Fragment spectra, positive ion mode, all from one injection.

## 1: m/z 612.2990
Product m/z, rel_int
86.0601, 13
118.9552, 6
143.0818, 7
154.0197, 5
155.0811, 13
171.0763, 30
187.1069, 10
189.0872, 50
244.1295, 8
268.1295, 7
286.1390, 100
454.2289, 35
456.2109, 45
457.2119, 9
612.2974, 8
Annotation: Low-mass fragments fit 171.0763 C7H11N2O3+, 143.0818 C6H11N2O2+, 86.0601 C4H8NO+. Retention time: 380 s.

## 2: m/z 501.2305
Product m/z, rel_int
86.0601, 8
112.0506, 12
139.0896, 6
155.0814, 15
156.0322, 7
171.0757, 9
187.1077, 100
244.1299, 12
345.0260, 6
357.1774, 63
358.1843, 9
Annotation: Low-mass fragments fit 171.0757 C7H11N2O3+, 155.0814 C7H11N2O2+, 112.0506 C4H6N3O+, 86.0601 C4H8NO+. Retention time: 369 s.

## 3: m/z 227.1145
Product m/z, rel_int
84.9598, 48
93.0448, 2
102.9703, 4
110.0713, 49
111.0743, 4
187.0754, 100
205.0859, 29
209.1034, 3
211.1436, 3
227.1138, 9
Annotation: The ion is C9H15N4O3+. This scan alone may not settle the call. Some main peaks are unassigned, so the spectrum may be mixed. Retention time: 379 s.

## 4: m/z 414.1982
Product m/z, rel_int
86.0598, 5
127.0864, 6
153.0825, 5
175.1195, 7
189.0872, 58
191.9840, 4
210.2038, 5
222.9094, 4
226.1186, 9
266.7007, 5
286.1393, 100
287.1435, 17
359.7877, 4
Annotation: Not annotated. Retention time: 373 s.

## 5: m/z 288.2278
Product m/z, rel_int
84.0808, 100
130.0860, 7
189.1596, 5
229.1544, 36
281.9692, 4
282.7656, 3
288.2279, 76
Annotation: Neutral losses: C3H9N to 229.1544. Candidate ion formulas, none certain: C14H30N3O3+ 0.74. Top candidate: [M+H]+ of C14H29N3O3. If C14H30N3O3+: fragment formulas: 229.1544 C11H21N2O3+, 189.1596 C9H21N2O2+, 130.0860 C6H12NO2+, 84.0808 C5H10N+. Retention time: 446 s.

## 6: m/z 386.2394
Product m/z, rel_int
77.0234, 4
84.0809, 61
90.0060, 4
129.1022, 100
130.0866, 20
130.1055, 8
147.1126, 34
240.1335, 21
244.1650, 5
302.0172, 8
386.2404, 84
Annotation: [M+H]+ of C17H31N5O5; a weak lead is PyroGlu-Lys-Lys, NCCCCC(NC(=O)C(CCCCN)NC(=O)C1CCC(=O)N1)C(=O)O or something close to it. Estimated probability 0.68. Retention time: 417 s.
Peak formulas, by exact mass: 77.0234: C2H5O3+; 84.0809: C5H10N+; 129.1022: C6H13N2O+; 130.0866: C6H12NO2+; 147.1126: C6H15N2O2+; 240.1335: C11H18N3O3+ (loss of C6H14N2O2); 244.1650: C11H22N3O3+ (loss of C6H10N2O2); 386.2404: C17H32N5O5+ precursor
Chance of each structure for C17H31N5O5 [M+H]+: PyroGlu-Lys-Lys, NCCCCC(NC(=O)C(CCCCN)NC(=O)C1CCC(=O)N1)C(=O)O 68%; none of these 32%

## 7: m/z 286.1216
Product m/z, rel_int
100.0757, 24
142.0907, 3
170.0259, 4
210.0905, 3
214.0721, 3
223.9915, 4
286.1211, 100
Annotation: Low-mass fragments fit 100.0757 C5H10NO+. Candidate ion formulas, none certain: C20H16NO+ 0.11. Retention time: 338 s.

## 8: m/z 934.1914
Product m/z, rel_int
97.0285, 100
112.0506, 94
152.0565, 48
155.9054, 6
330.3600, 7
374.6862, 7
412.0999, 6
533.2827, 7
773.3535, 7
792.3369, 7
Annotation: Low-mass fragments fit 112.0506 C4H6N3O+, 97.0285 C5H5O2+. Retention time: 352 s.

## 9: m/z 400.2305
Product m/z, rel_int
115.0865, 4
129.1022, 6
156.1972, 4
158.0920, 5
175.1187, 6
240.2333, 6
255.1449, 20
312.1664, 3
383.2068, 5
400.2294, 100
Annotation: Low-mass fragments fit 158.0920 C6H12N3O2+, 129.1022 C6H13N2O+, 115.0865 C5H11N2O+. Candidate ion formulas, none certain: C16H30N7O5+ 0.25. Retention time: 405 s.

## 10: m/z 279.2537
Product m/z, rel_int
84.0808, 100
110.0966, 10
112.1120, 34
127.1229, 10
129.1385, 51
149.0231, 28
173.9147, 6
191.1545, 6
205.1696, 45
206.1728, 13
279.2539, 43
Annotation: Low-mass fragments fit 129.1385 C7H17N2+, 127.1229 C7H15N2+, 112.1120 C7H14N+, 110.0966 C7H12N+, 84.0808 C5H10N+. Commonly read as 84.0808 (lysine or pipecolate immonium), though other structures fit. Candidate ion formulas, none certain: C16H31N4+ 0.45. Retention time: 438 s.

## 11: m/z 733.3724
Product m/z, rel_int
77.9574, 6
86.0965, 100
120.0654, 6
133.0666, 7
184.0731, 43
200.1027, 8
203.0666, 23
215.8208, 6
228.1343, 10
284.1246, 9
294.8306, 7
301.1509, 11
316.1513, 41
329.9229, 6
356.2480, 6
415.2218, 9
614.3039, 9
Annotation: Low-mass fragments fit 120.0654 C4H10NO3+, 86.0965 C5H12N+. Retention time: 343 s.

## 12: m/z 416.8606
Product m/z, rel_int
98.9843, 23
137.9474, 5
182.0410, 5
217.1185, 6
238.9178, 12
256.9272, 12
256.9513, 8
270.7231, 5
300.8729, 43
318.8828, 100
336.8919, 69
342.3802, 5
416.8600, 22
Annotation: Reads as inorganic or metal-containing ion. Estimated probability 0.80. Retention time: 322 s.

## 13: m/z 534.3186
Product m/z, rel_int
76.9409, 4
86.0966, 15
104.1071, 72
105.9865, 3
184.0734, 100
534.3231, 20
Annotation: Likely the lipid PC 18:2 (C26H48NO8P, [M+H]+). Estimated probability 0.88. Retention time: 316 s.
Peak formulas, by exact mass: 86.0966: C5H12N+; 104.1071: C5H14NO+; 184.0734: C5H15NO4P+; 534.3231: C26H49NO8P+ precursor

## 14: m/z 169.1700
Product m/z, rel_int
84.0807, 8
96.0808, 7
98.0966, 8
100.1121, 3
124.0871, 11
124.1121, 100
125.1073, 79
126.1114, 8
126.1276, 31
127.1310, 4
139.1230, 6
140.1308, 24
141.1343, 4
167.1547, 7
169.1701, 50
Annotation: Likely formula C10H20N2 ([M+H]+, ion C10H21N2+). Estimated probability 0.89. Retention time: 408 s.
Peak formulas, by exact mass: 84.0807: C5H10N+ (loss of C5H11N); 96.0808: C6H10N+ (loss of C4H11N); 98.0966: C6H12N+ (loss of C4H9N); 124.1121: C8H14N+ (loss of C2H7N); 125.1073: C7H13N2+ (loss of C3H8); 126.1276: C8H16N+ (loss of C2H5N); 139.1230: C8H15N2+ (loss of C2H6); 169.1701: C10H21N2+ precursor

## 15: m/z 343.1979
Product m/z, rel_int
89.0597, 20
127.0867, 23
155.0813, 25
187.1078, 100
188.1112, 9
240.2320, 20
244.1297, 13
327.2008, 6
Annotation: Likely formula C15H26N4O5 ([M+H]+, ion C15H27N4O5+). This scan alone may not settle the call. Estimated probability 0.77. Retention time: 327 s.
Peak formulas, by exact mass: 89.0597: C4H9O2+; 127.0867: C6H11N2O+; 155.0813: C7H11N2O2+ (loss of C8H16N2O3); 187.1078: C8H15N2O3+ (loss of C7H12N2O2); 244.1297: C10H18N3O4+ (loss of C5H9NO)
Chance of each structure for C15H26N4O5 [M+H]+: CC(NC(=O)C1CCCN1C(=O)CNC(=O)C(N)C(C)C)C(=O)O (in silico) 16%; none of these 84%

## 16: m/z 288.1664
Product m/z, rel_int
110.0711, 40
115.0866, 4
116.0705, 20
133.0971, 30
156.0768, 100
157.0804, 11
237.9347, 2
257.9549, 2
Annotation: Candidate ion formulas, none certain: C11H22N5O4+ 0.72. Top candidate: [M+H]+ of C11H21N5O4. If C11H22N5O4+: fragment formulas: 156.0768 C6H10N3O2+, 133.0971 C5H13N2O2+, 116.0705 C5H10NO2+, 115.0866 C5H11N2O+, 110.0711 C5H8N3+. Retention time: 380 s.

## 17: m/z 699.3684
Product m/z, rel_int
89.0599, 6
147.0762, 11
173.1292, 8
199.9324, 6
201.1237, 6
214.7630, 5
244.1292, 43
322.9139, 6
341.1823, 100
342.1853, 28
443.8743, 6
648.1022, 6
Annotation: Low-mass fragments fit 147.0762 C5H11N2O3+, 89.0599 C4H9O2+. Retention time: 363 s.

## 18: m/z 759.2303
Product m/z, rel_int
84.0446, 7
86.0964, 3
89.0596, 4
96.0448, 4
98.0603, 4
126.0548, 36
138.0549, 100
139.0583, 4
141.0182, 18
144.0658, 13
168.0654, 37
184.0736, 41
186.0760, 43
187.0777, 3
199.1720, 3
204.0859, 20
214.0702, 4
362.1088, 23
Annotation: Low-mass fragments fit 168.0654 C8H10NO3+, 144.0658 C6H10NO3+, 138.0549 C7H8NO2+, 126.0548 C6H8NO2+, 84.0446 C4H6NO+. Candidate ion formulas, none certain: C28H43N2O22+ 0.40. Retention time: 337 s.

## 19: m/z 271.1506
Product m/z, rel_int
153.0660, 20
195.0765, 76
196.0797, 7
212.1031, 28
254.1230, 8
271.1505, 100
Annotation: Likely formula C10H18N6O3 ([M+H]+, ion C10H19N6O3+). Class: Carboxylic acids and derivatives. This scan alone may not settle the call. Estimated probability 0.86. Retention time: 316 s.
Peak formulas, by exact mass: 153.0660: C7H9N2O2+ (loss of C3H10N4O); 212.1031: C9H14N3O3+ (loss of CH5N3); 271.1505: C10H19N6O3+ precursor
Chance of each structure for C10H18N6O3 [M+H]+: N=C(N)NCCCC1NC(=O)C(CC(N)=O)NC1=O (in silico) 11%; none of these 89%

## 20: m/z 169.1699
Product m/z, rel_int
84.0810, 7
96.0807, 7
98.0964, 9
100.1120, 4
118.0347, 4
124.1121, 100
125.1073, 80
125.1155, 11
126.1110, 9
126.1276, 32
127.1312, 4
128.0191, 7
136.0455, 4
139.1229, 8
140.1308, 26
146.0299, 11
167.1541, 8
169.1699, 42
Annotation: Likely formula C10H20N2 ([M+H]+, ion C10H21N2+). Estimated probability 0.88. Retention time: 376 s.
Peak formulas, by exact mass: 84.0810: C5H10N+ (loss of C5H11N); 96.0807: C6H10N+ (loss of C4H11N); 98.0964: C6H12N+ (loss of C4H9N); 100.1120: C6H14N+ (loss of C4H7N); 124.1121: C8H14N+ (loss of C2H7N); 125.1073: C7H13N2+ (loss of C3H8); 126.1276: C8H16N+ (loss of C2H5N); 139.1229: C8H15N2+ (loss of C2H6); 169.1699: C10H21N2+ precursor

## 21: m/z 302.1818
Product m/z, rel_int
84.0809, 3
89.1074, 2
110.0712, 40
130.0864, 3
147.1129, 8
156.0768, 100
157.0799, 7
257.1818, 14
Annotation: Candidate ion formulas, none certain: C12H24N5O4+ 0.52. Top candidate: [M+H]+ of C12H23N5O4. If C12H24N5O4+: assigned ions: 156.0768 C6H10N3O2+, 147.1129 C6H15N2O2+, 110.0712 C5H8N3+. Retention time: 383 s.

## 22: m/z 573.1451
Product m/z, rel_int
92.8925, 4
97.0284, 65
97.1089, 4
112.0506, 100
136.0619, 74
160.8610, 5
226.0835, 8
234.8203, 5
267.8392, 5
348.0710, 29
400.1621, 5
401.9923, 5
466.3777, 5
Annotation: [M+H]+ of C19H25N8O11P; a weak lead is Nc1ccn(C2OC(CO)C(O)C2OP(=O)(O)OCC2OC(n3cnc4c(N)ncnc43)C(O)C2O)c(=O)n1 or something close to it. Class: Pyrimidine nucleotides. Estimated probability 0.53. Retention time: 323 s.
Peak formulas, by exact mass: 97.0284: C5H5O2+; 112.0506: C4H6N3O+; 136.0619: C5H6N5+
Chance of each structure for C19H25N8O11P [M+H]+: Nc1ccn(C2OC(COP(=O)(O)OC3C(CO)OC(n4cnc5c(N)ncnc54)C3O)C(O)C2O)c(=O)n1 30%; Nc1ccn(C2OC(CO)C(O)C2OP(=O)(O)OCC2OC(n3cnc4c(N)ncnc43)C(O)C2O)c(=O)n1 14%; CpA, Nc1ccn(C2OC(CO)C(OP(=O)(O)OCC3OC(n4cnc5c(N)ncnc54)C(O)C3O)C2O)c(=O)n1 12%; Nc1ccn(C2OC(COP(=O)(O)OC3C(O)C(CO)OC3n3cnc4c(N)ncnc43)C(O)C2O)c(=O)n1 7%; none of these 37%

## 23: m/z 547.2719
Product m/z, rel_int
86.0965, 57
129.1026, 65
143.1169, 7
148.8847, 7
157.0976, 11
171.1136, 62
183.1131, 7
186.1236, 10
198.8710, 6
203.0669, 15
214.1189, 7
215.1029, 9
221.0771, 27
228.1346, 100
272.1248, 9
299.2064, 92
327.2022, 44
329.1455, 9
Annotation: Ion formula probably C22H39N6O10+. This ion alone may not settle the call. Estimated probability 0.50. Retention time: 322 s.
Peak formulas, by exact mass: 86.0965: C5H12N+; 129.1026: C6H13N2O+; 157.0976: C7H13N2O2+; 171.1136: C8H15N2O2+; 183.1131: C9H15N2O2+; 186.1236: C8H16N3O2+; 214.1189: C9H16N3O3+; 215.1029: C9H15N2O4+; 228.1346: C10H18N3O3+; 272.1248: C11H18N3O5+; 299.2064: C14H27N4O3+

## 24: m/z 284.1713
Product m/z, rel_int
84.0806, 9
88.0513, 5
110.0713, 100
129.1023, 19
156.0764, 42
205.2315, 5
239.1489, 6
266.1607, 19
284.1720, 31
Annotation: [M+H]+ of C12H21N5O3; a weak lead is Histidinyl-Lysine, NCCCCC(NC(=O)C(N)Cc1c[nH]cn1)C(=O)O or something close to it. Class: Carboxylic acids and derivatives. Estimated probability 0.53. Retention time: 440 s.
Peak formulas, by exact mass: 84.0806: C5H10N+; 110.0713: C5H8N3+ (loss of C7H14N2O3); 129.1023: C6H13N2O+ (loss of C6H9N3O2); 156.0764: C6H10N3O2+ (loss of C6H12N2O); 266.1607: C12H20N5O2+ (loss of H2O); 284.1720: C12H22N5O3+ precursor
Chance of each structure for C12H21N5O3 [M+H]+: Histidinyl-Lysine, NCCCCC(NC(=O)C(N)Cc1c[nH]cn1)C(=O)O 53%; none of these 47%

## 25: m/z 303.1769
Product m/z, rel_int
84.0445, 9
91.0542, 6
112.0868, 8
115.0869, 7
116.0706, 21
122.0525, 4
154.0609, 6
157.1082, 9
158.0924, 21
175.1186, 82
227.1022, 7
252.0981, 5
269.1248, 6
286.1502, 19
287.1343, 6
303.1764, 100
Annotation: Neutral losses: NH3 to 286.1502. Candidate ion formulas, none certain: C11H23N6O4+ 0.62. Top candidate: [M+H]+ of C11H22N6O4. If C11H23N6O4+: main product ions: 286.1502 C11H20N5O4+, 175.1186 C6H15N4O2+, 158.0924 C6H12N3O2+, 157.1082 C6H13N4O+, 154.0609 C6H8N3O2+, 116.0706 C5H10NO2+, 115.0869 C5H11N2O+, 112.0868 C5H10N3+, 91.0542 C7H7+, 84.0445 C4H6NO+. Retention time: 396 s.

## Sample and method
Species: Homo sapiens
Mass spectrometer: Q Exactive
Treatment: tobramycin
Method: HILIC positive DDA Q Exactive
Material: sputum
Extract: methanol, then water/methanol 4:1
Clinical group: cystic fibrosis
Dataset: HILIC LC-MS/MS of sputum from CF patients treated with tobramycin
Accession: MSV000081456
